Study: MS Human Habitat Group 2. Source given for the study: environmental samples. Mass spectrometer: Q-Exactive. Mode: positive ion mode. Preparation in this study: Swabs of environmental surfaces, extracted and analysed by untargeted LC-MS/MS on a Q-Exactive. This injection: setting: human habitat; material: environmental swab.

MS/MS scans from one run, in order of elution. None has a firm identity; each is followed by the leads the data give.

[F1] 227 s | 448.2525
81.0705 22 C6H9+
93.0703 14 C7H9+
95.0860 26 C7H11+
97.1016 24 C7H13+
107.0858 21 C8H11+
121.0399 17
123.0806 56
125.0962 41
141.0910 15 C8H13O2+
151.0755 18 C9H11O2+
187.0966 21 C9H15O4+
189.1120 40 C9H17O4+
227.1276 100 C12H19O4+
243.1225 36 C12H19O5+
245.1381 44 C12H21O5+
413.2165 64 C21H33O8+ (H2O + NH3 lost)
414.2196 22
431.2507 16 C21H37NO8+•
-> Tentative composition C21H38NO9+.

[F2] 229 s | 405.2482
79.0548 14 C6H7+
81.0704 11 C6H9+
83.0861 20 C6H11+
97.1016 72 C7H13+
107.0858 25 C8H11+
125.0962 100
143.1066 14 C8H15O2+
153.0909 12 C9H13O2+
171.1015 20 C9H15O3+
189.1120 86 C9H17O4+
217.1432 72 C11H21O4+
218.1466 11
227.1275 38 C12H19O4+
245.1381 67 C12H21O5+
246.1415 11
369.2270 17 C20H33O6+ (2 H2O lost)
387.2375 45 C20H35O7+ (H2O lost)
388.2406 13
-> Tentative composition C20H37O8+.

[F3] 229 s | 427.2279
81.0704 6 C6H9+
83.0497 5 C5H7O+
93.0704 7 C7H9+
95.0496 5 C6H7O+
95.0860 5 C7H11+
97.1016 5 C7H13+
99.0445 7 C5H7O2+
105.0702 5 C8H9+
107.0858 8 C8H11+
109.0651 5 C7H9O+
109.1015 4 C8H13+
125.0963 8
133.1012 4
149.0961 5 C10H13O+
211.0941 16 C9H16NaO4+
217.1427 6 C11H21O4+
267.1201 7 C12H20NaO5+
427.2295 100 C20H36NaO8+ (precursor)
-> Tentative composition C20H36NaO8+.

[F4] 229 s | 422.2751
79.0548 14 C6H7+
81.0704 14 C6H9+
83.0861 18 C6H11+
97.1016 61 C7H13+
107.0858 29 C8H11+
125.0962 100
135.0805 12
143.1066 16 C8H15O2+
171.1019 16 C9H15O3+
189.1120 93 C9H17O4+
217.1433 97 C11H21O4+
218.1468 16
227.1275 41 C12H19O4+
245.1381 95 C12H21O5+
246.1413 13
369.2272 23 C20H33O6+ (2 H2O + NH3 lost)
387.2377 86 C20H35O7+ (H2O + NH3 lost)
388.2410 26
-> Tentative composition C20H40NO8+.

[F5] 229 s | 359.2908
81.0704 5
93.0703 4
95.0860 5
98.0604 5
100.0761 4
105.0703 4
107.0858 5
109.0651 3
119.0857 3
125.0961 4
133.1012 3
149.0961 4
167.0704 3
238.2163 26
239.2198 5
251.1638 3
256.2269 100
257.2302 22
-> Low-mass fragments fit 107.0858 C8H11+, 98.0604 C5H8NO+. Candidate ion formulas, none certain: C19H39N2O4+ 0.33. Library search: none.

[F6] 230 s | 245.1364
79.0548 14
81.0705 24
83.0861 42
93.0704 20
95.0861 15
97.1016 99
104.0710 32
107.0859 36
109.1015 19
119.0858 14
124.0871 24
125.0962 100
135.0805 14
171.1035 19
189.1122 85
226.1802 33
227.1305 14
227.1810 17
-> Low-mass fragments fit 124.0871 C6H10N3+, 119.0858 C9H11+, 109.1015 C8H13+, 107.0859 C8H11+, 95.0861 C7H11+, 93.0704 C7H9+, 83.0861 C6H11+, 81.0705 C6H9+, 79.0548 C6H7+. No formula scored well. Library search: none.

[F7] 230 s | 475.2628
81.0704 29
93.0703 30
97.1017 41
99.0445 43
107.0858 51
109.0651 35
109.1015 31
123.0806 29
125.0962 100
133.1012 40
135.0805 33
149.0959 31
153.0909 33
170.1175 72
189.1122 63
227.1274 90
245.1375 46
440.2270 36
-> Precursor loses H2O + NH3 to 440.2270. Low-mass fragments fit 109.1015 C8H13+, 109.0651 C7H9O+, 107.0858 C8H11+, 99.0445 C5H7O2+, 97.1017 C7H13+, 93.0703 C7H9+, 81.0704 C6H9+. Candidate ion formulas, none certain: C26H39N2O4S+ 0.46; C22H39N2O9+ 0.17. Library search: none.

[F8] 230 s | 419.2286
83.0861 65 C6H11+
93.0704 21 C7H9+
97.1016 46 C7H13+
107.0859 25 C8H11+
111.0444 22 C6H7O2+
111.0808 41 C7H11O+
125.0963 75
129.0547 27 C6H9O3+
175.0967 54 C8H15O4+
189.1121 62 C9H17O4+
201.1119 43 C10H17O4+
213.1119 90 C11H17O4+
227.1275 100 C12H19O4+
231.1222 35 C11H19O5+
245.1380 42 C12H21O5+
383.2061 26 C20H31O7+ (2 H2O lost)
401.2173 78 C20H33O8+ (H2O lost)
402.2213 23
-> Tentative composition C20H35O9+.
